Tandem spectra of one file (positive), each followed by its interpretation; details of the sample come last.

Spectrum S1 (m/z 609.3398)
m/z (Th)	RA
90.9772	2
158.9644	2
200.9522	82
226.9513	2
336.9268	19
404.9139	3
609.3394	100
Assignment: Composition C34H50NaO8+; not identified further. Another ion of the same compound would help confirm this. Much of the strong signal is not assigned to this ion. Elutes at 640 s.

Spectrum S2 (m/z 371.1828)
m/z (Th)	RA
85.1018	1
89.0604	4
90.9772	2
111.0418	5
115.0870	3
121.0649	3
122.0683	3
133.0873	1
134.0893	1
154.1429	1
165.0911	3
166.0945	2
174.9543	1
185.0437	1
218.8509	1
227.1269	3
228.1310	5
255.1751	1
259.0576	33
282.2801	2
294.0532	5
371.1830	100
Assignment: Likely formula C20H28O5 ([M+Na]+, ion C20H28NaO5+). (p = 0.83). Elutes at 640 s.
Peaks: 371.1830: C20H28NaO5+ (precursor); 259.0576: C12H12NaO5+; 227.1269: C10H20NaO4+; 165.0911: C10H13O2+; 121.0649: C8H9O+; 111.0418: C4H8NaO2+; 85.1018: C6H13+

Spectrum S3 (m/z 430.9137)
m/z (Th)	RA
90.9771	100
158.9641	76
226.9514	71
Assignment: Reads as salt cluster ion (C6H6O12Na7+). (p = 0.84). Elutes at 641 s.

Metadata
Mass spectrometer: Q Exactive
Study design: Non-targeted metabolomics of cell extracts from several Pseudo-nitzschia diatom species, compared with standards of domoic acid related compounds. The design compares species, with one extract per species.
Method: Q Exactive, positive mode, top5 DDA
Run type: standard
Data set: Pseudonitzschia Cell Extracts 191228
